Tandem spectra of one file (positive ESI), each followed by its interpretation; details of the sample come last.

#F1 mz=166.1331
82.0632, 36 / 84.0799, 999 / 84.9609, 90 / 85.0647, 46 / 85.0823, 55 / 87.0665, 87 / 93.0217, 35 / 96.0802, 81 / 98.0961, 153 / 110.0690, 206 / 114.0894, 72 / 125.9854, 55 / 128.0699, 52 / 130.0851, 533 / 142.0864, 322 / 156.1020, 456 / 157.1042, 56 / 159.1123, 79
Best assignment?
Best ion formula, uncertain: C9H16N3+. Some main peaks are unassigned, so the spectrum may be mixed. Eluted at 146 s.

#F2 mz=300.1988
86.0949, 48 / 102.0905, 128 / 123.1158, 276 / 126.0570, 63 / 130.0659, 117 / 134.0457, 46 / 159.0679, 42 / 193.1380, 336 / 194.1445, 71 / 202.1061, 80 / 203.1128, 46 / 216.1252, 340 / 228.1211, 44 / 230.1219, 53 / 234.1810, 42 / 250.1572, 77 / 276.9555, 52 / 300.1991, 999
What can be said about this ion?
Small ions: 130.0659 C9H8N+, 86.0949 C5H12N+. Often a marker: 130.0659 (indole methylene); isomers are possible. Formula: undetermined. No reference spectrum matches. Eluted at 122 s.

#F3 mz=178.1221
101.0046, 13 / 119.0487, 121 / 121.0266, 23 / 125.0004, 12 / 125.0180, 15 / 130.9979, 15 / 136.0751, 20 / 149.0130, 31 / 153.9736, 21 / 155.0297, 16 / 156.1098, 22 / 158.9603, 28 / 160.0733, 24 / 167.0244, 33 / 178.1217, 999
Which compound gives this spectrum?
Likely formula C11H15NO ([M+H]+, ion C11H16NO+). Eluted at 102 s.

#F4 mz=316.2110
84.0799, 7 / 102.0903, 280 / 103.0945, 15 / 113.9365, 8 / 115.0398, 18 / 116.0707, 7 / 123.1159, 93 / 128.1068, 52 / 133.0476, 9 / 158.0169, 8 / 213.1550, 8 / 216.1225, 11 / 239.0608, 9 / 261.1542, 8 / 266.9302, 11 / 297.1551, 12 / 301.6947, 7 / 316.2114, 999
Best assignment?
Likely formula C16H29NO5 ([M+H]+, ion C16H30NO5+). Eluted at 119 s.
Fragment ions: 102.0903: C5H12NO+ | 123.1159: C9H15+ (C7H15NO5 lost) | 128.1068: C7H14NO+ (C9H16O4 lost) | 316.2114: C16H30NO5+ precursor
Ranked candidates for C16H29NO5 [M+H]+: COC(=O)CCC(=O)OCCN1C(C)(C)CC(O)CC1(C)C, p=0.11 | CC1(C)CC(OC(=O)CCCC(=O)O)CC(C)(C)N1CCO (in silico), p=0.03 | COC(=O)CCC(=O)OC1CC(C)(C)N(CCO)C(C)(C)C1 (in silico), p=0.03 | not listed, p=0.83

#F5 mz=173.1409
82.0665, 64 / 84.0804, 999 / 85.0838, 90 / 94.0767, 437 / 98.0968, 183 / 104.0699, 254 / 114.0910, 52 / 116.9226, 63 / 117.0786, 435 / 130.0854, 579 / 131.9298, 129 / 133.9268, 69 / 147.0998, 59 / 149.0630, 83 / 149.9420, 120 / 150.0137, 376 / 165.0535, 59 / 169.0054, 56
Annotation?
Losses from the precursor: C4H8 to 117.0786. Small ions: 104.0699 C4H10NO2+, 98.0968 C6H12N+, 84.0804 C5H10N+. Often a marker: 84.0804 (lysine or pipecolate immonium); isomers are possible. Formula: undetermined. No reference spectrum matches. Eluted at 148 s.

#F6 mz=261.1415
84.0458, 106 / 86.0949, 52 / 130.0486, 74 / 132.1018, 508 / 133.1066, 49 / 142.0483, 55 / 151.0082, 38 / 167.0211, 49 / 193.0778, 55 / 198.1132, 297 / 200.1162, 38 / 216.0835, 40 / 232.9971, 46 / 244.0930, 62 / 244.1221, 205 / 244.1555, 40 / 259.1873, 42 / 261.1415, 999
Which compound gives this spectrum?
Losses from the precursor: C5H8 to 193.0778. Small ions: 86.0949 C5H12N+. Formula: undetermined. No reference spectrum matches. Eluted at 112 s.

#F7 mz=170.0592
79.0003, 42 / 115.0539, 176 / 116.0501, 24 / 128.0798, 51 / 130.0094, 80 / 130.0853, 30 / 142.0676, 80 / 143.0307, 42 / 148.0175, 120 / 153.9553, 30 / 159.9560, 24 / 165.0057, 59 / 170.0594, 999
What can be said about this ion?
Best ion formula, uncertain: C11H8NO+. Eluted at 109 s.

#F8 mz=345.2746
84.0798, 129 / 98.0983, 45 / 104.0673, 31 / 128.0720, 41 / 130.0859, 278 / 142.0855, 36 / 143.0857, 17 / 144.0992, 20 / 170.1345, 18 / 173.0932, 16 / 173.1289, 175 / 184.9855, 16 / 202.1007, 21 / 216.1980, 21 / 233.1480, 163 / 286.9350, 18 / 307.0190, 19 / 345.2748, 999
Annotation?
Likely formula C18H36N2O4 ([M+H]+, ion C18H37N2O4+). A better scan would help confirm this. Eluted at 147 s.
Fragment ions: 84.0798: C5H10N+ | 130.0859: C6H12NO2+ | 142.0855: C7H12NO2+ | 143.0857: C11H11+ | 173.1289: C8H17N2O2+ (C10H20O2 lost) | 233.1480: C10H21N2O4+ (C8H16 lost) | 345.2748: C18H37N2O4+ precursor

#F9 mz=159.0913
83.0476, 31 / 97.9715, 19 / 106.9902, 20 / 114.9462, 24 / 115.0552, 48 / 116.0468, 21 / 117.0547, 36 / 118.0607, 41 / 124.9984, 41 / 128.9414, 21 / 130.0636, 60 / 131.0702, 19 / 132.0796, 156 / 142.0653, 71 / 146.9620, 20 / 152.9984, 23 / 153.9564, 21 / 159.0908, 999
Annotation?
Likely formula C10H10N2 ([M+H]+, ion C10H11N2+). Eluted at 110 s.

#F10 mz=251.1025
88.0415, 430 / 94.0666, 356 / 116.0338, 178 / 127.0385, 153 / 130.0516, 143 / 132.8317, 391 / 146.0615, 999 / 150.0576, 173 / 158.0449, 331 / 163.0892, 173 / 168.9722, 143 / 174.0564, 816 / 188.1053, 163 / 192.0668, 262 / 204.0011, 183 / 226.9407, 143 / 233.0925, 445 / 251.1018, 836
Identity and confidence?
Ion formula C12H15N2O4+; adduct and structure open. Eluted at 127 s.

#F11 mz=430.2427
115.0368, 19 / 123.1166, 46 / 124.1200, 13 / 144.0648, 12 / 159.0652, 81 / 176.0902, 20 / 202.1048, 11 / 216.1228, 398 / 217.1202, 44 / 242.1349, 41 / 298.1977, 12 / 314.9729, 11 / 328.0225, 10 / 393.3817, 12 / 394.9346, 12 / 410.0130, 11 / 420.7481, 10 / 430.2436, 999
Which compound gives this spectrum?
[M+H]+ of C21H35NO8, probably COC(=O)CCC(=O)OCCN1C(C)(C)CC(OC(=O)CCC(=O)OC)CC1(C)C. Eluted at 135 s.
Fragment ions: 123.1166: C9H15+ | 159.0652: C7H11O4+ (piece *CCOC(=O)CCC(=O)OC) | 176.0902: C7H14NO4+ | 216.1228: C10H18NO4+ | 217.1202: C14H17O2+ | 430.2436: C21H36NO8+ precursor
Ranked candidates for C21H35NO8 [M+H]+: COC(=O)CCC(=O)OCCN1C(C)(C)CC(OC(=O)CCC(=O)OC)CC1(C)C, p=0.75 | not listed, p=0.25

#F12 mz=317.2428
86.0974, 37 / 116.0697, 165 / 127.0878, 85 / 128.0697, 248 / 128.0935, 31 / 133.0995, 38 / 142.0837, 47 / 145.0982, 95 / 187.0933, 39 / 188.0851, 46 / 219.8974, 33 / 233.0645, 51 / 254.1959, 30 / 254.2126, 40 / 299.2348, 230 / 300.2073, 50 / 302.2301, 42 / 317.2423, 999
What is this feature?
Best ion formula, uncertain: C16H33N2O4+. A better scan would help confirm this. Eluted at 146 s.

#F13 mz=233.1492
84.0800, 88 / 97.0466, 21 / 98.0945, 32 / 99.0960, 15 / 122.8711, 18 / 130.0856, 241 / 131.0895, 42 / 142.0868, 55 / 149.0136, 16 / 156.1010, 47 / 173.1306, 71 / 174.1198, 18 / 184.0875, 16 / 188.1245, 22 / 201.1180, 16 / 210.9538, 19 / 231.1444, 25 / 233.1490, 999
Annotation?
Likely formula C10H20N2O4 ([M+H]+, ion C10H21N2O4+). Class: Carboxylic acids and derivatives. Eluted at 147 s.
Fragment ions: 84.0800: C5H10N+ (C5H11NO4 lost) | 130.0856: C6H12NO2+ (C4H9NO2 lost) | 142.0868: C7H12NO2+ (C3H9NO2 lost) | 156.1010: C8H14NO2+ (C2H7NO2 lost) | 233.1490: C10H21N2O4+ precursor
Ranked candidates for C10H20N2O4 [M+H]+: Ethylenediamine-N,N'-di-a-butyric acid, CCC(NCCNC(CC)C(=O)O)C(=O)O, p=0.18 | not listed, p=0.82

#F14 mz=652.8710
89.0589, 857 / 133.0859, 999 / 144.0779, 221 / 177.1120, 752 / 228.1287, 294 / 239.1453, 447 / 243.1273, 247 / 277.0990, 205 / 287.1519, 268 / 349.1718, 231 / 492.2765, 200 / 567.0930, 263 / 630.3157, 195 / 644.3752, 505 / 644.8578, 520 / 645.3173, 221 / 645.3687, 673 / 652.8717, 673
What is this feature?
Small ions: 89.0589 C4H9O2+. Often a marker: 89.0589 (polyethylene glycol unit); isomers are possible. Formula: undetermined. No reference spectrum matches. Eluted at 143 s.

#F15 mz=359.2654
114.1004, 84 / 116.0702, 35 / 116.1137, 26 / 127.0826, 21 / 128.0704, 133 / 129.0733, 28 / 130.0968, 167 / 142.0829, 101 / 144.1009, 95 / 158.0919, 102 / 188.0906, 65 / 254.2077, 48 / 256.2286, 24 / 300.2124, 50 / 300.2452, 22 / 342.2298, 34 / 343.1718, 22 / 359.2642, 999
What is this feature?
Best ion formula, uncertain: C17H35N4O4+. The call may need more than this one scan. Eluted at 148 s.
Fragment ions: 116.0702: C5H10NO2+ | 128.0704: C6H10NO2+ | 130.0968: C5H12N3O+ | 144.1009: C7H14NO2+ | 158.0919: C6H12N3O2+ | 188.0906: C8H14NO4+ (C9H21N3 lost) | 359.2642: C17H35N4O4+ precursor

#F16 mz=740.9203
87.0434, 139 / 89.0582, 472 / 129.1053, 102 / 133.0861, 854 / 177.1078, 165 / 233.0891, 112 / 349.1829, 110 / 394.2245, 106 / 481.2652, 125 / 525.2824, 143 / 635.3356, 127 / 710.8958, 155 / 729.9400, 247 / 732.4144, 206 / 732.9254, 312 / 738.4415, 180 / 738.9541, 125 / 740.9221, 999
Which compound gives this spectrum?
Small ions: 133.0861 C6H13O3+, 89.0582 C4H9O2+, 87.0434 C4H7O2+. Often a marker: 133.0861 (polyethylene glycol unit), 89.0582 (polyethylene glycol unit); isomers are possible. Formula: undetermined. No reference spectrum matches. Eluted at 145 s.

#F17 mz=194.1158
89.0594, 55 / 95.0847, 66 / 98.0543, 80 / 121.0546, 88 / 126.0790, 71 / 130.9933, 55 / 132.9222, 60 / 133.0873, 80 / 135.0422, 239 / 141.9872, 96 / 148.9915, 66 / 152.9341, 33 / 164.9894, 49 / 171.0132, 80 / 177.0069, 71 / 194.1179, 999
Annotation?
Best ion formula, uncertain: C11H16NO2+. A better scan would help confirm this. Eluted at 132 s.

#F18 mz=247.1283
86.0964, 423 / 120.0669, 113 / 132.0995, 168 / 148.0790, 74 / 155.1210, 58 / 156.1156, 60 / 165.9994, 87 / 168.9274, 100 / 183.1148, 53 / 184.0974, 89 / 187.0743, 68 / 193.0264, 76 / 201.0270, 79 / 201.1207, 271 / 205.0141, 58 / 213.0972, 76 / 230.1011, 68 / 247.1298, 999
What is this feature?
Likely formula C10H18N2O5 ([M+H]+, ion C10H19N2O5+). Eluted at 103 s.

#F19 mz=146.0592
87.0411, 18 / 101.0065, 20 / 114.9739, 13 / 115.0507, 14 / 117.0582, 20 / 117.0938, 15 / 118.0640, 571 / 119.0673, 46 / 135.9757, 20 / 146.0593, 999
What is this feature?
Best ion formula, uncertain: C9H8NO+. A better scan would help confirm this. Eluted at 109 s.
Fragment ions: 118.0640: C8H8N+ (CO lost) | 146.0593: C9H8NO+ precursor

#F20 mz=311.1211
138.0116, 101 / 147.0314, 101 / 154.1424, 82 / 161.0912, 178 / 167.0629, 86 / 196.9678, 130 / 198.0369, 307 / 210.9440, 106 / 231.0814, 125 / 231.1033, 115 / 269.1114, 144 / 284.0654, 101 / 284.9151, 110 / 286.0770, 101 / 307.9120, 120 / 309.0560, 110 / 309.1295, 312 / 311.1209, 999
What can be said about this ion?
Losses from the precursor: C2H2O to 269.1114. Small ions: 161.0912 C6H13N2O3+. Formula: undetermined. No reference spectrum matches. Eluted at 121 s.

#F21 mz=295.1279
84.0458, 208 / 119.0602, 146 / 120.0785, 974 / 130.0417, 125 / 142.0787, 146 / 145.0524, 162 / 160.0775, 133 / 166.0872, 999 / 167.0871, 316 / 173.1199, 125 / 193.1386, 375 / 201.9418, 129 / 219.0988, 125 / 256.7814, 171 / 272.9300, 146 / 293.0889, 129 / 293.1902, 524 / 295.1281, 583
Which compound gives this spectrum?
Best ion formula, uncertain: C14H19N2O5+. Eluted at 115 s.

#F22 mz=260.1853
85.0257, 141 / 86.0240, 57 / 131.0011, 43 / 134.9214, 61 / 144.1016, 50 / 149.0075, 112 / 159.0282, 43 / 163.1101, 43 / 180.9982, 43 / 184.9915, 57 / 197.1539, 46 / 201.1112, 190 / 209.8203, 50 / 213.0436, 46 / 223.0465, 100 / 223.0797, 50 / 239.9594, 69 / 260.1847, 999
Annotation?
Best ion formula, uncertain: C13H26NO4+. Eluted at 131 s.

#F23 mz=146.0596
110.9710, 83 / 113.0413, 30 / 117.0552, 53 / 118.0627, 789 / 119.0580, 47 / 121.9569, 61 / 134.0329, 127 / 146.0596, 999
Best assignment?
Ion formula C9H8NO+; adduct and structure open. Eluted at 141 s.

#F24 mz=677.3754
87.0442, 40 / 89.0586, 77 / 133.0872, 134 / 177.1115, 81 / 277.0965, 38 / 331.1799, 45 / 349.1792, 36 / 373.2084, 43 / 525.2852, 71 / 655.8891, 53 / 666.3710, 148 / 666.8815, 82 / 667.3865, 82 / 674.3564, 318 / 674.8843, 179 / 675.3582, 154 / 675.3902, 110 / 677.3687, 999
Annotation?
Small ions: 89.0586 C4H9O2+, 87.0442 C4H7O2+. Often a marker: 89.0586 (polyethylene glycol unit); isomers are possible. Formula: undetermined. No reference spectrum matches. Eluted at 144 s.

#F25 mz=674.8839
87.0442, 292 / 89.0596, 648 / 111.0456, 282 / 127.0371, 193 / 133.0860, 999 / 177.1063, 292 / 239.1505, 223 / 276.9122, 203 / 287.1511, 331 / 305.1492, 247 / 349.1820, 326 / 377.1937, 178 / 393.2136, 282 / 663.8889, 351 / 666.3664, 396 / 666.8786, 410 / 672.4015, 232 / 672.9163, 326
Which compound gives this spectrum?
Small ions: 133.0860 C6H13O3+, 89.0596 C4H9O2+, 87.0442 C4H7O2+. Often a marker: 133.0860 (polyethylene glycol unit), 89.0596 (polyethylene glycol unit); isomers are possible. Formula: undetermined. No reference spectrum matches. Eluted at 144 s.

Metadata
Sample origin: Mus musculus
Instrument: maXis
Sample metadata: health: autism spectrum disorder model
Title: CalTech murine model autism study 1st set
MassIVE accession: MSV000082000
